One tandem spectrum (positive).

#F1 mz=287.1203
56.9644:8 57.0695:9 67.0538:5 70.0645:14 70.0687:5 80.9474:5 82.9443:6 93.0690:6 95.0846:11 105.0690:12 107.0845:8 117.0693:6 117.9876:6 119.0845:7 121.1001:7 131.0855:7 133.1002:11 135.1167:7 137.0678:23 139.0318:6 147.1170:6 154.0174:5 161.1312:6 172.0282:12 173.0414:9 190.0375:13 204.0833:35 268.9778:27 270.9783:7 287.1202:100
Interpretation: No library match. No confident formula. Fragments with one fitting formula: 133.1002 C10H13+, 121.1001 C9H13+, 119.0845 C9H11+, 107.0845 C8H11+, 105.0690 C8H9+, 95.0846 C7H11+, 70.0645 C4H8N+, 57.0695 C4H9+. Possible markers: 70.0645 (proline immonium). Eluted at 69 s.

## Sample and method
Organism: Homo sapiens
Mass spectrometer: Orbitrap Fusion Lumos
Run details: material: plasma (NIST RM 8231 suite); group: suite 1 material A; method: C18 HSS T3, positive mode; extract: cold ethanol protein precipitation
Study: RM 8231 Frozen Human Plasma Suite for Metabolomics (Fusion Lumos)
